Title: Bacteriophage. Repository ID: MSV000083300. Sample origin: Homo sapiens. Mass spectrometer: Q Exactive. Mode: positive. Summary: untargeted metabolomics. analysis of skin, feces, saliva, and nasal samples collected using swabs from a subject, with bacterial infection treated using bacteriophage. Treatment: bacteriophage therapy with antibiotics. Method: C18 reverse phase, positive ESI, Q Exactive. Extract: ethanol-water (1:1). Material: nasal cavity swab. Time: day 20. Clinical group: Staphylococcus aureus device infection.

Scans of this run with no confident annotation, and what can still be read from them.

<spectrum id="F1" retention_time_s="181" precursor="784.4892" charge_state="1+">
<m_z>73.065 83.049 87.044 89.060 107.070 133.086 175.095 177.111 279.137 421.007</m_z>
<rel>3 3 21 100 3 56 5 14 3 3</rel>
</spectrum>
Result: [M+NH4]+ of C34H70O18, probably HO-PEG17-OH, OCCOCCOCCOCCOCCOCCOCCOCCOCCOCCOCCOCCOCCOCCOCCOCCOCCO. Class: Organooxygen compounds.
Candidates for C34H70O18 [M+NH4]+, with the chance of each: HO-PEG17-OH, OCCOCCOCCOCCOCCOCCOCCOCCOCCOCCOCCOCCOCCOCCOCCOCCOCCO 87% | other 13%
Annotated peaks: 87.044 C4H7O2+ | 89.060 C4H9O2+ from *CCOCCO | 133.086 C6H13O3+ from *CCOCCOCCO | 177.111 C8H17O4+ from *CCOCCOCCOCCO

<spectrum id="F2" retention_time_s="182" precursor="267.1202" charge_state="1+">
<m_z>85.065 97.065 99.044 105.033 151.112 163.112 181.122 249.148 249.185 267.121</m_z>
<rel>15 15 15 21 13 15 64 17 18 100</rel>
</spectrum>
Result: Likely formula C12H20O5 ([M+Na]+, ion C12H20NaO5+). A better scan would help confirm this.
Annotated peaks: 85.065 C5H9O+ | 97.065 C6H9O+ | 99.044 C5H7O2+ | 105.033 C7H5O+ | 151.112 C10H15O+ | 163.112 C11H15O+ | 181.122 C11H17O2+ (loss of CH3NaO3) | 267.121 C12H20NaO5+ (precursor)

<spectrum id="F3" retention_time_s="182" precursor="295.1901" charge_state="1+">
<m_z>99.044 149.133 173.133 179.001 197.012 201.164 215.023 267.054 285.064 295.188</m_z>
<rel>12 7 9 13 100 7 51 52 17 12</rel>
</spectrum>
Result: Likely formula C17H26O4 ([M+H]+, ion C17H27O4+). Some main peaks are unassigned, so the spectrum may be mixed.

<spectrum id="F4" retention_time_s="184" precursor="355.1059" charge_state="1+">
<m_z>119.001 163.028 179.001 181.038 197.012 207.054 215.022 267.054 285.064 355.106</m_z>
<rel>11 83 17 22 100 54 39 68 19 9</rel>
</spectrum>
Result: Reads as metal adduct ion.

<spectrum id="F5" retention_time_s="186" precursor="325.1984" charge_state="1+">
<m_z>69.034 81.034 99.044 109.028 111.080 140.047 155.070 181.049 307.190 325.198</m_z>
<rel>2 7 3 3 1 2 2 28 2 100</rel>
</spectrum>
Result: By mass alone: 109.028 C6H5O2+, 99.044 C5H7O2+, 81.034 C5H5O+, 69.034 C4H5O+.

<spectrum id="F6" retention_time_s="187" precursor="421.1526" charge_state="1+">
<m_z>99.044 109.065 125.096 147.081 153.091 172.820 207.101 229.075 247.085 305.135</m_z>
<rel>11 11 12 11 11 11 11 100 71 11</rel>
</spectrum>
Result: By mass alone: 125.096 C8H13O+, 109.065 C7H9O+, 99.044 C5H7O2+.

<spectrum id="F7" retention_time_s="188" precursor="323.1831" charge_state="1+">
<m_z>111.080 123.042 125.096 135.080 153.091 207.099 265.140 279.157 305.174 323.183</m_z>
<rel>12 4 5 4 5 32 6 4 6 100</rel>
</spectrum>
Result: Ion formula probably C16H28NaO5+. Another ion of the same compound would help confirm this.
Annotated peaks: 111.080 C7H11O+ | 123.042 C5H8NaO2+ | 125.096 C8H13O+ | 135.080 C9H11O+ | 153.091 C9H13O2+ | 207.099 C10H16NaO3+ | 265.140 C13H22NaO4+ (loss of C3H6O) | 279.157 C14H24NaO4+ (loss of C2H4O) | 323.183 C16H28NaO5+ (precursor)

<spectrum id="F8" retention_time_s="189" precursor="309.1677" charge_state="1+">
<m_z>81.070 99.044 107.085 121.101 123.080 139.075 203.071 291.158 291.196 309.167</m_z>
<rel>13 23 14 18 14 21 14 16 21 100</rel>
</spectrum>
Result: Neutral losses: H2O to 291.158. By mass alone: 123.080 C8H11O+, 121.101 C9H13+, 107.085 C8H11+, 99.044 C5H7O2+, 81.070 C6H9+.
